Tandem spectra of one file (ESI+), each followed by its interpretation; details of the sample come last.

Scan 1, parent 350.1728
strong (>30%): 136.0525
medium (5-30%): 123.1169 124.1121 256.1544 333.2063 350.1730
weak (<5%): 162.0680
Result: Fragments with one fitting formula: 124.1121 C8H14N+, 123.1169 C9H15+. Elutes at 12.7 min.

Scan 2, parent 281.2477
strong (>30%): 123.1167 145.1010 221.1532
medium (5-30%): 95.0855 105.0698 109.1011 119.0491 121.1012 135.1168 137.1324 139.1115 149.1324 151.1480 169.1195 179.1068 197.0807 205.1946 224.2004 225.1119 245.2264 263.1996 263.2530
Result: Tentative composition C18H33O2+. Elutes at 12.7 min.
Fragment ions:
- m/z 95.0855 C7H11+
- m/z 105.0698 C8H9+
- m/z 109.1011 C8H13+
- m/z 121.1012 C9H13+
- m/z 123.1167 C9H15+
- m/z 135.1168 C10H15+
- m/z 137.1324 C10H17+
- m/z 139.1115 C9H15O+
- m/z 145.1010 C11H13+
- m/z 149.1324 C11H17+
- m/z 151.1480 C11H19+
- m/z 205.1946 C15H25+ (loss of C3H8O2)
- m/z 245.2264 C18H29+ (loss of 2 H2O)

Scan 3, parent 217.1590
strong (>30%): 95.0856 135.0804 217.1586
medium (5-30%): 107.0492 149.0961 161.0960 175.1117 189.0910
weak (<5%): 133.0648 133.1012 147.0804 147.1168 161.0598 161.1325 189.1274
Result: Likely formula C15H20O ([M+H]+, ion C15H21O+). Elutes at 12.7 min.
Fragment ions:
- m/z 95.0856 C7H11+
- m/z 107.0492 C7H7O+
- m/z 133.0648 C9H9O+ (loss of C6H12)
- m/z 135.0804 C9H11O+ (loss of C6H10)
- m/z 147.0804 C10H11O+ (loss of C5H10)
- m/z 149.0961 C10H13O+ (loss of C5H8)
- m/z 161.0960 C11H13O+ (loss of C4H8)
- m/z 161.1325 C12H17+ (loss of C3H4O)
- m/z 175.1117 C12H15O+ (loss of C3H6)
- m/z 189.1274 C13H17O+ (loss of C2H4)
- m/z 217.1586 precursor

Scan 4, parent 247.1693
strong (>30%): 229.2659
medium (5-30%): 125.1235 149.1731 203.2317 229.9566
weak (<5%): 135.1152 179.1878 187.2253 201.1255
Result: Composition C16H23O2+; not identified further. This scan alone may not settle the call. Some main peaks are unassigned, so the spectrum may be mixed. Elutes at 12.8 min.

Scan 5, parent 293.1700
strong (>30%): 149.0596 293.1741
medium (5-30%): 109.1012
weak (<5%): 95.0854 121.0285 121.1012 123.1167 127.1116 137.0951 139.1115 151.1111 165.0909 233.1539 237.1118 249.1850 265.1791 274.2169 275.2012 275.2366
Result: Fragments with one fitting formula: 123.1167 C9H15+, 109.1012 C8H13+. Elutes at 12.9 min.

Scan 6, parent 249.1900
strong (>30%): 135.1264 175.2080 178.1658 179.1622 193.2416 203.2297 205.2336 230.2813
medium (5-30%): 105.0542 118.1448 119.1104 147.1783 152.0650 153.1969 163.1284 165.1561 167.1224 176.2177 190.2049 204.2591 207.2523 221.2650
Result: Not annotated. Elutes at 12.9 min.

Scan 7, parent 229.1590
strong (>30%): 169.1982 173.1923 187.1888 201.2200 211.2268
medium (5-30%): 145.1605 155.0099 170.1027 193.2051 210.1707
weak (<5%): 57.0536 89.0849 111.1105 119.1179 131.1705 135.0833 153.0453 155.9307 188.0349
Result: Composition C16H21O+; not identified further. This scan alone may not settle the call. Some main peaks are unassigned, so the spectrum may be mixed. Elutes at 13.0 min.

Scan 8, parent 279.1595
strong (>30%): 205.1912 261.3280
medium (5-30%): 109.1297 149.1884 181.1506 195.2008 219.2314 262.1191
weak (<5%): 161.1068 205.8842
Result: Tentative composition C16H23O4+. This scan alone may not settle the call. Some main peaks are unassigned, so the spectrum may be mixed. Elutes at 13.2 min.

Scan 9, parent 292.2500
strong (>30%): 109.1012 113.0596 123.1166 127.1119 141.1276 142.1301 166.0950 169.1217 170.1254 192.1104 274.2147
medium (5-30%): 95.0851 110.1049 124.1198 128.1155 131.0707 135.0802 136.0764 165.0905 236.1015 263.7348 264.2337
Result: No annotation. Elutes at 13.2 min.

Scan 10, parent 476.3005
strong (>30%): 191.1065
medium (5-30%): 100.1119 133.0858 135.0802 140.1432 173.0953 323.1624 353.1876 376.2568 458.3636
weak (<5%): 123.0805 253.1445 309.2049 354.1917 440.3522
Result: Tentative composition C27H42NO6+. Elutes at 13.3 min.
Fragment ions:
- m/z 123.0805 C8H11O+
- m/z 135.0802 C9H11O+
- m/z 173.0953 C12H13O+
- m/z 191.1065 C12H15O2+
- m/z 309.2049 C18H29O4+
Structure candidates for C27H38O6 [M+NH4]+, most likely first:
- CCCCOCCOCC(O)COc1ccc(C(C)(C)c2ccc(OCC3CO3)cc2)cc1 0.44
- other 0.56

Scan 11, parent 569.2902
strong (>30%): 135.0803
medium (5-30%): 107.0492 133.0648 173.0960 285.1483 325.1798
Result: Tentatively CC(C)(c1ccc(O)cc1)c1ccc(OCC(O)COc2ccc(C(C)(C)c3ccc(OCC4CO4)cc3)cc2)cc1 or a related isomer (C36H40O6, [M+H]+). Elutes at 13.3 min.
Fragment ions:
- m/z 107.0492 C7H7O+
- m/z 133.0648 C9H9O+
- m/z 135.0803 C9H11O+
- m/z 173.0960 C12H13O+
- m/z 285.1483 C18H21O3+
- m/z 325.1798 C21H25O3+
Structure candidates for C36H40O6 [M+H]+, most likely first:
- CC1(C)c2ccc(cc2)OCC(O)COc2ccc(cc2)C(C)(C)c2ccc(cc2)OCC(O)COc2ccc1cc2 0.30
- CC(C)(c1ccc(O)cc1)c1ccc(OCC(O)COc2ccc(C(C)(C)c3ccc(OCC4CO4)cc3)cc2)cc1 0.25
- other 0.45

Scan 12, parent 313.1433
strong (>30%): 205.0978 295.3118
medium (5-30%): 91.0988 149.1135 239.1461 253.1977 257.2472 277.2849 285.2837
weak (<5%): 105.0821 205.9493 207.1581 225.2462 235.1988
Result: Tentative composition C19H21O4+. This scan alone may not settle the call. Some main peaks are unassigned, so the spectrum may be mixed. Elutes at 13.5 min.

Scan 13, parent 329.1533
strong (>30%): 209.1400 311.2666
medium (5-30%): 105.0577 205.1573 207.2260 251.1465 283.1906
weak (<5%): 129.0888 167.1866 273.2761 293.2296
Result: Tentatively tiapride, CCN(CC)CCNC(=O)c1cc(S(C)(=O)=O)ccc1OC or a related isomer (C15H24N2O4S, [M+H]+). Elutes at 13.6 min.
Fragment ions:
- m/z 205.1573 C14H21O+
- m/z 209.1400 C12H19NO2+•
Structure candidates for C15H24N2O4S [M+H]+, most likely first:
- tiapride, CCN(CC)CCNC(=O)c1cc(S(C)(=O)=O)ccc1OC 0.39
- other 0.61

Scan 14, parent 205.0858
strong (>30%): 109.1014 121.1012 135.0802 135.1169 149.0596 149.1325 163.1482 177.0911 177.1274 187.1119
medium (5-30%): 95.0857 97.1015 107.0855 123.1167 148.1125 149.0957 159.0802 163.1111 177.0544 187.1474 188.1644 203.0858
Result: Tentative composition C12H13O3+. Elutes at 13.6 min.

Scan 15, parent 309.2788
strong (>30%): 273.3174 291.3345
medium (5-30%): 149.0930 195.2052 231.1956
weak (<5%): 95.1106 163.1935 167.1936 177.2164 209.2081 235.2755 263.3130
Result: Composition C20H37O2+; not identified further. This scan alone may not settle the call. Some main peaks are unassigned, so the spectrum may be mixed. Elutes at 13.6 min.

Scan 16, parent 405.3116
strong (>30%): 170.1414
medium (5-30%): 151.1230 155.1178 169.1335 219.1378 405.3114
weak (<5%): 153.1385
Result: Tentative composition C24H41N2O3+. This scan alone may not settle the call. Elutes at 13.7 min.
Fragment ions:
- m/z 151.1230 C9H15N2+
- m/z 155.1178 C8H15N2O+
- m/z 169.1335 C9H17N2O+
- m/z 219.1378 C14H19O2+
- m/z 405.3114 precursor

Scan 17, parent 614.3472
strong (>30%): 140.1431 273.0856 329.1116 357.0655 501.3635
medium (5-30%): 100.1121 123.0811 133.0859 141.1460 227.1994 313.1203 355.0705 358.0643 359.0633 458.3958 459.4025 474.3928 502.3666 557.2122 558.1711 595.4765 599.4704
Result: Fragments with one fitting formula: 140.1431 C9H18N+, 123.0811 C8H11O+, 100.1121 C6H14N+. Elutes at 13.8 min.

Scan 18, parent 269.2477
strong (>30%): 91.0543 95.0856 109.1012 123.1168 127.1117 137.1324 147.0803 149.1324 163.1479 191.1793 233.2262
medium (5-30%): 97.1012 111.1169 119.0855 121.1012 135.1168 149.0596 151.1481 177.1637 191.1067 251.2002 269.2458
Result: Likely formula C17H32O2 ([M+H]+, ion C17H33O2+). Elutes at 13.8 min.
Fragment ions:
- m/z 91.0543 C7H7+
- m/z 95.0856 C7H11+
- m/z 97.1012 C7H13+
- m/z 109.1012 C8H13+
- m/z 111.1169 C8H15+
- m/z 119.0855 C9H11+
- m/z 121.1012 C9H13+
- m/z 123.1168 C9H15+
- m/z 127.1117 C8H15O+
- m/z 135.1168 C10H15+
- m/z 137.1324 C10H17+
- m/z 151.1481 C11H19+
- m/z 191.1793 C14H23+ (loss of C3H10O2)
- m/z 233.2262 C17H29+ (loss of 2 H2O)
- m/z 269.2458 precursor

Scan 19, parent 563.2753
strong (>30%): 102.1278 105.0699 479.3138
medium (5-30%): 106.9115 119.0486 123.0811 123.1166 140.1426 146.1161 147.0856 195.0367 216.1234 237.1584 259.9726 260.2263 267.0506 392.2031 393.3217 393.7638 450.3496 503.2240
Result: Fragments with one fitting formula: 140.1426 C9H18N+, 123.1166 C9H15+, 123.0811 C8H11O+, 105.0699 C8H9+, 102.1278 C6H16N+. Elutes at 13.9 min.

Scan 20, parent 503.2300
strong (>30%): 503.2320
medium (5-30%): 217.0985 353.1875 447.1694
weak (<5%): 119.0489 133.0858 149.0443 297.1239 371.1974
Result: Mass differences fit C4H8 to 447.1694. Formula candidates: C24H41O7P2+, score 0.16. Elutes at 13.9 min.

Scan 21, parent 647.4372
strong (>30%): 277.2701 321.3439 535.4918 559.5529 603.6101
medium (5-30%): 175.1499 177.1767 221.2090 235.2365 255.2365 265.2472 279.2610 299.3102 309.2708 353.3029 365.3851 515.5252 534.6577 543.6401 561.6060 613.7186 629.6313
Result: Composition C34H63O11+; not identified further. This scan alone may not settle the call. Some main peaks are unassigned, so the spectrum may be mixed. Elutes at 14.0 min.

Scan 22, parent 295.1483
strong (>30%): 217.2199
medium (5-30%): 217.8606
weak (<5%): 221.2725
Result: Tentative composition C23H19+. This scan alone may not settle the call. Some main peaks are unassigned, so the spectrum may be mixed. Elutes at 14.0 min.

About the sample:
Organism or sample type: Homo sapiens
Acquired on: LTQ Orbitrap Velos
Material: primary human airway epithelial cells
Time: 48 h
Method: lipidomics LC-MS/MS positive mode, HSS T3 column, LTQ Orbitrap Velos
Treatment: mock infection
Study: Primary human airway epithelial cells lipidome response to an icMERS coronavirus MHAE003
